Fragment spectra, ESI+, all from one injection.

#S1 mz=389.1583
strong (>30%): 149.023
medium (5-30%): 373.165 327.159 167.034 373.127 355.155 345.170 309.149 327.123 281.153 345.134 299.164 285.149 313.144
Ion formula probably C19H26NaO7+. This scan alone may not settle the call. Estimated probability 0.66. Observed at 335 s.
Peak formulas, by exact mass: m/z 149.023 C8H5O3+; m/z 167.034 C8H7O4+; m/z 285.149 C18H21O3+; m/z 313.144 C19H21O4+ (H5NaO3 lost)

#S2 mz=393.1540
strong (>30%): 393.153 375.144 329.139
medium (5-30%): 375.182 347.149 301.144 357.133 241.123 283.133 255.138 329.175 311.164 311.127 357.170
C20H25O8+; most likely C20H24O8 as [M+H]+. No structure assigned. Estimated probability 0.89. Observed at 336 s.
Peak formulas, by exact mass: m/z 241.123 C16H17O2+; m/z 255.138 C17H19O2+; m/z 283.133 C18H19O3+; m/z 301.144 C18H21O4+ (C2H4O4 lost); m/z 311.127 C19H19O4+ (CH6O4 lost); m/z 329.139 C19H21O5+ (CH2O2 + H2O lost); m/z 347.149 C19H23O6+ (CH2O2 lost); m/z 357.133 C20H21O6+ (2 H2O lost); m/z 375.144 C20H23O7+ (H2O lost); m/z 393.153 C20H25O8+ (precursor)

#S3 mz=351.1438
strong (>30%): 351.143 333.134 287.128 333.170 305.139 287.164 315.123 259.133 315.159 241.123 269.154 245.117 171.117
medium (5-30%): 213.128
C18H23O7+; most likely C18H22O7 as [M+H]+. No structure assigned. Estimated probability 0.85. Observed at 336 s.
Possible structures for C18H22O7 [M+H]+ (probability): 11% CCc1oc(=O)cc2c1CC1OC(=O)C3(C)C(O)C(O)C(O)C2(C)C13; 4% CC(C)C1OC(=O)C2=C1C(O)C1OC(=O)C3(C)C(O)C4OC4C2(C)C13; 4% CCc1oc(=O)cc2c1C(O)C1OC(=O)C3(C)CC(O)C(O)C2(C)C13 (in silico); 4% CC(C)c1oc(=O)cc2c1C(O)C1OC(=O)C3CC(O)C(O)C2(C)C31; 77% other
Peak formulas, by exact mass: m/z 171.117 C13H15+; m/z 213.128 C15H17O+; m/z 241.123 C16H17O2+; m/z 245.117 C15H17O3+; m/z 259.133 C16H19O3+ (C2H4O4 lost); m/z 287.128 C17H19O4+ (CH2O2 + H2O lost); m/z 305.139 C17H21O5+ (CH2O2 lost); m/z 315.123 C18H19O5+ (2 H2O lost); m/z 333.134 C18H21O6+ (H2O lost); m/z 351.143 C18H23O7+ (precursor)

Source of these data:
Source given for the study: environmental samples
Instrument: Q Exactive
Study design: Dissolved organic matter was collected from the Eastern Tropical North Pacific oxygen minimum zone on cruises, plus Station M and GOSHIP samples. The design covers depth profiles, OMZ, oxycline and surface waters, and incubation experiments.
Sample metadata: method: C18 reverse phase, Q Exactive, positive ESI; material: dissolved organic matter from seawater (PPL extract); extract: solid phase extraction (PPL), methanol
Dataset: Lab ETNP 2017 and 2018
Tags: DOM, marine metabolomes
